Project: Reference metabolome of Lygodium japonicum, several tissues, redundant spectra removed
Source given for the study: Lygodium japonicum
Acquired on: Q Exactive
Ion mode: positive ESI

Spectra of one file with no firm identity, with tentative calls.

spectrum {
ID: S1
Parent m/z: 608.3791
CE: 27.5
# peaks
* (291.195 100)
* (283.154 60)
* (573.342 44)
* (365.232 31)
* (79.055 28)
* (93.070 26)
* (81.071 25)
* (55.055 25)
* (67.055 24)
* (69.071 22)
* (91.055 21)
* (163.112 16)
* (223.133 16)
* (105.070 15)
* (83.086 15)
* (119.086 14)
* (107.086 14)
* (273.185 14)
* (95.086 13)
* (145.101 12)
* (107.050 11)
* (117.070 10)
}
Ion C33H54NO9+, likely [M+NH4]+ of C33H50O9; structure open.

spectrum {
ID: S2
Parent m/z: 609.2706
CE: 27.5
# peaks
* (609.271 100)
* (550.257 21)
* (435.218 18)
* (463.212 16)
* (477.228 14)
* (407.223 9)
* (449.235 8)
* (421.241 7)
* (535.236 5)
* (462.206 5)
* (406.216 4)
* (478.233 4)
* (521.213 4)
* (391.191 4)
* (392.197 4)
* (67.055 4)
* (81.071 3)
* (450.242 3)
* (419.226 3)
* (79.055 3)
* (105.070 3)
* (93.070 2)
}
Ion C35H37N4O6+, likely [M+H]+ of C35H36N4O6; structure open. Likely class: Tetrapyrroles and derivatives.

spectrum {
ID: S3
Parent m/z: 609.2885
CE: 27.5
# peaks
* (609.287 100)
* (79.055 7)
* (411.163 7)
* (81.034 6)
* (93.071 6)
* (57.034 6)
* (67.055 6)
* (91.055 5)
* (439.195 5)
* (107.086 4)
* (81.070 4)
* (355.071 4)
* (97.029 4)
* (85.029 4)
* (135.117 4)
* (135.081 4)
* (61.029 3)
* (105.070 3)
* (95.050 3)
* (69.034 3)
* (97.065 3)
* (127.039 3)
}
Peaks explained: 411.163 C18H28NaO9+, 93.071 C7H9+, 81.034 C5H5O+, 79.055 C6H7+, 67.055 C5H7+, 57.034 C3H5O+. Ion formula probably C29H46NaO12+.

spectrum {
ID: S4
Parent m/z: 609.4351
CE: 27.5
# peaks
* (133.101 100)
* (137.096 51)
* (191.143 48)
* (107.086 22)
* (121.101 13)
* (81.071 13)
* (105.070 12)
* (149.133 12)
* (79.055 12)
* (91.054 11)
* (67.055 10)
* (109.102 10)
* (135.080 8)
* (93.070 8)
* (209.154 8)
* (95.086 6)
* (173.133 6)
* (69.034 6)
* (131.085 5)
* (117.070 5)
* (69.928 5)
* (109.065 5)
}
Small ions: 149.133 C11H17+, 137.096 C9H13O+, 133.101 C10H13+, 121.101 C9H13+, 107.086 C8H11+, 105.070 C8H9+, 81.071 C6H9+, 79.055 C6H7+. Candidate ion formulas, none certain: C35H61O8+, score 0.51. If right, neutral C35H60O8, [M+H]+.

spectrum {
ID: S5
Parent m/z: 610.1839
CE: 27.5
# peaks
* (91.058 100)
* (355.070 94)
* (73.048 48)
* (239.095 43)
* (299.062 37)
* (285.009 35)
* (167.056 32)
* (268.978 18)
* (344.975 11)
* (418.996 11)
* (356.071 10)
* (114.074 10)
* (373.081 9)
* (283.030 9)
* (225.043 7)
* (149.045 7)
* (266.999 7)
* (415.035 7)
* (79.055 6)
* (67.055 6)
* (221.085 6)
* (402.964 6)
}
Likely siloxane background ion.

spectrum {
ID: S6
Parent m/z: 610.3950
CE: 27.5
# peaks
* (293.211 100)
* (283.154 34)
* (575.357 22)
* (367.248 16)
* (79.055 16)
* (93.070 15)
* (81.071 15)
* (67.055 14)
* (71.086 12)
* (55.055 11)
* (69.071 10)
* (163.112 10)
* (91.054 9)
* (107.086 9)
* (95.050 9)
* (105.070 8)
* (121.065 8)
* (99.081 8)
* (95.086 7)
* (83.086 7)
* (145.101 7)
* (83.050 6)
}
Ion C33H56NO9+, likely [M+NH4]+ of C33H52O9; structure open.

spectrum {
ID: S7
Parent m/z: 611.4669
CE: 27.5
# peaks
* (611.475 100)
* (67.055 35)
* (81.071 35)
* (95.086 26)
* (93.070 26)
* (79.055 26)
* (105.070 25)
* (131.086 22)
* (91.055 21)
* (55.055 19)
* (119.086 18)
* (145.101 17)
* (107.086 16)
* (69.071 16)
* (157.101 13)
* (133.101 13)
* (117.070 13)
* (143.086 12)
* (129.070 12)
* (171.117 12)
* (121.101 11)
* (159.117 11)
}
Small ions: 131.086 C10H11+, 119.086 C9H11+, 105.070 C8H9+, 95.086 C7H11+, 93.070 C7H9+, 91.055 C7H7+, 81.071 C6H9+, 79.055 C6H7+.

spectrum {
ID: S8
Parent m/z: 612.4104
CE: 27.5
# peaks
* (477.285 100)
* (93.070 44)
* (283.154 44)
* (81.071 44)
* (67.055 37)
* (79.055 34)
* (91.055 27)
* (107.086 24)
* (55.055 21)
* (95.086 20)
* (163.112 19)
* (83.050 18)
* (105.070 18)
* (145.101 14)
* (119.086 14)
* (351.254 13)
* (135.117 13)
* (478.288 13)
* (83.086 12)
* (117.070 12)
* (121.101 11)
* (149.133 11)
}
Assigned ions: 283.154 C15H23O5+, 93.070 C7H9+, 81.071 C6H9+. Ion C33H58NO9+, likely [M+NH4]+ of C33H54O9; structure open.

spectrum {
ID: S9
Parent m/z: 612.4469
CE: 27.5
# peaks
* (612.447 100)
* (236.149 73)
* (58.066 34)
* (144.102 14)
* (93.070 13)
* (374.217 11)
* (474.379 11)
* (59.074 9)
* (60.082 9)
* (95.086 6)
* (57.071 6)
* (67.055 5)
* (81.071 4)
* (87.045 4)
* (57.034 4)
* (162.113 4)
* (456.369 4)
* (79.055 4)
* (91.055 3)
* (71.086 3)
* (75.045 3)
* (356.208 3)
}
Small ions: 162.113 C7H16NO3+, 144.102 C7H14NO2+, 95.086 C7H11+, 93.070 C7H9+, 87.045 C4H7O2+, 81.071 C6H9+, 79.055 C6H7+.

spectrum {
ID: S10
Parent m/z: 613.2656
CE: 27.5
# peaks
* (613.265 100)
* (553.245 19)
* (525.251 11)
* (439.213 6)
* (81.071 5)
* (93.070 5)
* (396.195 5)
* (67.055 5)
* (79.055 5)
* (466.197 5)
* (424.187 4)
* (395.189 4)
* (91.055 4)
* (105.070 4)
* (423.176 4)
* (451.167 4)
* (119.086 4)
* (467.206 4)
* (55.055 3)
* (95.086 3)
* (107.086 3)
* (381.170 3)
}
Neutral losses: C2H4O2 to 553.245. Small ions: 119.086 C9H11+, 107.086 C8H11+, 105.070 C8H9+, 95.086 C7H11+, 93.070 C7H9+, 91.055 C7H7+, 81.071 C6H9+, 79.055 C6H7+.

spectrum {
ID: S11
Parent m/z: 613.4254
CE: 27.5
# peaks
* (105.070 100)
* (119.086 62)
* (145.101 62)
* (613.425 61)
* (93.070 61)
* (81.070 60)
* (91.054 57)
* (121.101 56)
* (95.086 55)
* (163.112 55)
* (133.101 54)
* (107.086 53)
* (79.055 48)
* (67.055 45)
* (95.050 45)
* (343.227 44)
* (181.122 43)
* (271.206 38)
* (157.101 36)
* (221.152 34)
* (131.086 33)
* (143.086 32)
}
Small ions: 145.101 C11H13+, 121.101 C9H13+, 119.086 C9H11+, 105.070 C8H9+, 95.086 C7H11+, 93.070 C7H9+, 91.054 C7H7+, 81.070 C6H9+.

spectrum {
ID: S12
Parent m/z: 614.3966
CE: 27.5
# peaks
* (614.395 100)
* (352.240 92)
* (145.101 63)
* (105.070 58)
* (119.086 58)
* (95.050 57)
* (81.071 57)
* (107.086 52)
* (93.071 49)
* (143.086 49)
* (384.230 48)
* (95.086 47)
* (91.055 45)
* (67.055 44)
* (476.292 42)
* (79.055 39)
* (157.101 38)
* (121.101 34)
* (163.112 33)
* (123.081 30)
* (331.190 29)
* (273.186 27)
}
Small ions: 145.101 C11H13+, 143.086 C11H11+, 119.086 C9H11+, 107.086 C8H11+, 105.070 C8H9+, 95.050 C6H7O+, 93.071 C7H9+, 81.071 C6H9+. Candidate ion formulas, none certain: C36H57NO5P+, score 0.10.

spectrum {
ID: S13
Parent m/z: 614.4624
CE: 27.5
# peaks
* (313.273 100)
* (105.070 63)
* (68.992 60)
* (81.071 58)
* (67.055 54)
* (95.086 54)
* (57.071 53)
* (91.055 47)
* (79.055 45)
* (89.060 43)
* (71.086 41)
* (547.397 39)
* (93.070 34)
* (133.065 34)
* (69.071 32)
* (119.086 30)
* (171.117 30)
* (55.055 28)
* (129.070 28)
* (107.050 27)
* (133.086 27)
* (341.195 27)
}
Ion C34H64NO8+, likely [M+NH4]+ of C34H60O8; structure open.

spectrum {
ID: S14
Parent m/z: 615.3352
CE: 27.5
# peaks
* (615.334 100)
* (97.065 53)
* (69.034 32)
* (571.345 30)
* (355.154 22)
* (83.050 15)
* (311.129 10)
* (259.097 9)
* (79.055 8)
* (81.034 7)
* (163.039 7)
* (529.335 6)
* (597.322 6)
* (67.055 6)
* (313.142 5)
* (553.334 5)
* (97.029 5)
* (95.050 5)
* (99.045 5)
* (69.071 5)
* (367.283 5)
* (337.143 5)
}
Neutral losses: CO2 to 571.345, C3H2O3 to 529.335. Small ions: 99.045 C5H7O2+, 97.065 C6H9O+, 97.029 C5H5O2+, 95.050 C6H7O+, 83.050 C5H7O+, 81.034 C5H5O+, 79.055 C6H7+.

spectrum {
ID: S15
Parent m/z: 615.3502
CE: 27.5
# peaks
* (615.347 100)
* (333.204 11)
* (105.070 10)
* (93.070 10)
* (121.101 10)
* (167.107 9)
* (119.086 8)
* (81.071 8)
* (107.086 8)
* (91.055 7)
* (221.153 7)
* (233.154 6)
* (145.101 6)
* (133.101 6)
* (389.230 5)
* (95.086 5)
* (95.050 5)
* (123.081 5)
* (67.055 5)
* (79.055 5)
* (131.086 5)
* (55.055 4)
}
Small ions: 145.101 C11H13+, 121.101 C9H13+, 119.086 C9H11+, 107.086 C8H11+, 105.070 C8H9+, 93.070 C7H9+, 91.055 C7H7+, 81.071 C6H9+.
